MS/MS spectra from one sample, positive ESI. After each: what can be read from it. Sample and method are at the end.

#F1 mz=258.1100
(56.050 7) (C3H6N+) | (57.053 4) | (58.065 6) (C3H8N+) | (60.081 22) (C3H10N+) | (61.084 13) | (71.069 3) | (71.073 21) | (72.076 20) | (86.097 25) (C5H12N+) | (87.100 38) | (98.984 73) (H4O4P+) | (104.107 71) (C5H14NO+) | (105.110 100) | (125.000 47) (C2H6O4P+) | (126.004 15) | (184.074 9) (C5H15NO4P+) | (185.077 13)
Interpretation: Ion formula C8H21NO6P+; adduct and structure open. tR 13.3 min. Energy setting: 53.

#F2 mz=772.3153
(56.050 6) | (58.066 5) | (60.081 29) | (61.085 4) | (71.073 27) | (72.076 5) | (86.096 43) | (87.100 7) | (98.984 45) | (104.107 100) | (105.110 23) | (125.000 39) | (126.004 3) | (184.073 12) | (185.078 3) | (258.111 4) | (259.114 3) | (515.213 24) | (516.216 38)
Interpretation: Low-mass fragments fit 104.107 C5H14NO+, 86.096 C5H12N+, 60.081 C3H10N+, 56.050 C3H6N+. tR 13.5 min. Energy setting: 53.

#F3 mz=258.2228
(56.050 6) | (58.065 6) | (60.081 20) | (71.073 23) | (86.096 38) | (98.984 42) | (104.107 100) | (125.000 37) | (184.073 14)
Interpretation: Low-mass fragments fit 86.096 C5H12N+, 60.081 C3H10N+, 58.065 C3H8N+, 56.050 C3H6N+. The spectrum may be mixed. tR 13.5 min. Energy setting: 53.

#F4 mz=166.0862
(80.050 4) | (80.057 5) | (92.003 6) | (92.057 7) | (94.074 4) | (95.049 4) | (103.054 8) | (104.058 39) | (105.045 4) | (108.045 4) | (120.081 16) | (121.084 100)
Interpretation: Ion formula C9H12NO2+; adduct and structure open. Some main peaks are unassigned, so the spectrum may be mixed. tR 13.2 min. Energy setting: 53.

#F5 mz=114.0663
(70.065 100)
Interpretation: Ion formula C4H8N3O+; adduct and structure open. Possibly formed in the source. tR 12.7 min. Energy setting: 53.

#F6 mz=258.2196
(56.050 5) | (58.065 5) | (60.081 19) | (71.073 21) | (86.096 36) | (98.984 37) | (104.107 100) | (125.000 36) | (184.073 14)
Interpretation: Low-mass fragments fit 104.107 C5H14NO+, 86.096 C5H12N+, 60.081 C3H10N+, 58.065 C3H8N+, 56.050 C3H6N+. The spectrum may be mixed. tR 13.4 min. Energy setting: 53.

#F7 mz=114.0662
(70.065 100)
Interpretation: Ion formula C4H8N3O+; adduct and structure open. tR 13.4 min. Energy setting: 53.

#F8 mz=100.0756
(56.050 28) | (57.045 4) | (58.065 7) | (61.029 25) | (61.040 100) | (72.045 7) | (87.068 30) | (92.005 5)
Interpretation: Ion formula C5H10NO+; adduct and structure open. Some main peaks are unassigned, so the spectrum may be mixed. tR 12.8 min. Energy setting: 53.

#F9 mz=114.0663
(56.050 30) (C3H6N+) | (57.034 13) (C3H5O+) | (57.036 2) | (57.070 11) | (70.065 19) | (72.044 4) | (73.048 4) | (74.060 100) (C3H8NO+) | (74.097 39) | (75.044 9) | (86.071 4) | (87.075 10) | (105.078 3) | (105.085 6)
Interpretation: Ion formula C4H8N3O+; adduct and structure open. A better scan would help confirm this. tR 13.1 min. Energy setting: 53.

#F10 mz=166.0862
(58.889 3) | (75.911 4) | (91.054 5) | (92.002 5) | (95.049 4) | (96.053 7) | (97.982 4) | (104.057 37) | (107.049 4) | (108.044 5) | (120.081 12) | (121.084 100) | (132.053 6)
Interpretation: Ion formula C9H12NO2+; adduct and structure open. Some main peaks are unassigned, so the spectrum may be mixed. tR 12.8 min. Energy setting: 53.

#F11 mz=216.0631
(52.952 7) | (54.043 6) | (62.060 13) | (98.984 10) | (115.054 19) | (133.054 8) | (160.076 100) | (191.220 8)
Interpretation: Ion formula C5H15NO6P+; adduct and structure open. A better scan would help confirm this. Some main peaks are unassigned, so the spectrum may be mixed. tR 12.7 min. Energy setting: 53.

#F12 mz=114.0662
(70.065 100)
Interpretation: Ion formula C4H8N3O+; adduct and structure open. Possibly formed in the source. tR 13.1 min. Energy setting: 53.

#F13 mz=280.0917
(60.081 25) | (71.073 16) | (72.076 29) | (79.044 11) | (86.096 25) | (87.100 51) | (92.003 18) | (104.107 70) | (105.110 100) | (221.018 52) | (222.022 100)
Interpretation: Ion formula C8H20NNaO6P+; adduct and structure open. Some main peaks are unassigned, so the spectrum may be mixed. tR 13.4 min. Energy setting: 53.

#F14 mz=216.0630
(62.060 92) (C2H8NO+) | (69.074 16) | (72.081 29) (C4H10N+) | (72.959 16) | (92.002 22) | (98.984 100) (H4O4P+) | (128.101 26) | (136.916 17) | (173.020 25) (C3H10O6P+) | (198.052 65) (C5H13NO5P+) | (213.151 18) | (216.063 49) (C5H15NO6P+ precursor)
Interpretation: [M+H]+ of C5H14NO6P, probably glycerol-3-phosphoethanolamine, NCCOP(=O)(O)OCC(O)CO. tR 12.6 min. Energy setting: 53.
Ranked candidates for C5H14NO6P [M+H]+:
  glycerol-3-phosphoethanolamine, NCCOP(=O)(O)OCC(O)CO: 0.83
  other: 0.17

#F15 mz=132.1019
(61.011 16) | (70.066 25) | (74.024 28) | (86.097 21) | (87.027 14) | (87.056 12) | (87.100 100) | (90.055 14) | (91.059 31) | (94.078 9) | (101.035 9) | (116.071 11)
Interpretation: Ion C6H14NO2+, likely [M+H]+ of C6H13NO2; structure open. Some main peaks are unassigned, so the spectrum may be mixed. tR 12.9 min. Energy setting: 53.

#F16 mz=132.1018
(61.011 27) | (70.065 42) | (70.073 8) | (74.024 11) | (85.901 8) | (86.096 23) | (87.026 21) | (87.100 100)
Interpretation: Ion C6H14NO2+, likely [M+H]+ of C6H13NO2; structure open. Some main peaks are unassigned, so the spectrum may be mixed. tR 13.6 min. Energy setting: 53.

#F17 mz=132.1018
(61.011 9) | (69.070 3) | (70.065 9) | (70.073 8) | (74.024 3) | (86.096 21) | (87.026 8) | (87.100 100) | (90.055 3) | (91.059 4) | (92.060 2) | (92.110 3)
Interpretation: Ion C6H14NO2+, likely [M+H]+ of C6H13NO2; structure open. Some main peaks are unassigned, so the spectrum may be mixed. tR 13.2 min. Energy setting: 53.

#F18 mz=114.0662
(56.050 31) (C3H6N+) | (57.034 9) (C3H5O+) | (57.070 7) | (70.065 12) | (74.060 100) (C3H8NO+) | (74.096 27) | (75.044 7) | (86.072 2) | (87.069 3) | (87.075 8) | (91.999 4) | (92.005 4) | (104.082 3) | (105.085 3)
Interpretation: Ion formula C4H8N3O+; adduct and structure open. A better scan would help confirm this. tR 12.7 min. Energy setting: 53.

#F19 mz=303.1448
(56.050 21) (C3H6N+) | (57.053 7) | (68.050 3) | (71.976 3) | (81.045 7) (C4H5N2+) | (82.053 7) | (83.060 54) (C4H7N2+) | (84.058 2) | (84.064 15) | (91.054 3) | (93.045 36) (C5H5N2+) | (94.048 13) | (105.956 3) | (110.071 100) (C5H8N3+) | (111.068 8) | (111.075 48) | (131.112 3) | (131.166 3) | (180.112 3) | (222.259 3) | (269.195 3) | (286.136 6)
Interpretation: Ion C15H19N4O3+, likely [M+H]+ of C15H18N4O3; structure open. tR 13.0 min. Energy setting: 53.
Ranked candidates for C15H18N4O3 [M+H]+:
  Histidinyl-Phenylalanine, NC(Cc1cnc[nH]1)C(=O)NC(Cc1ccccc1)C(=O)O: 0.15
  other: 0.85

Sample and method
Instrument: Thermo Q Exactive Orbitrap
Run type: pooled QC
Sample: sample source: Quality Control; treatment group: Quality Control; chromatography: HILIC; Merck SeQuant ZIC-HILIC (150 x 2.1 mm, 5 µm); material: Duodenum
Title: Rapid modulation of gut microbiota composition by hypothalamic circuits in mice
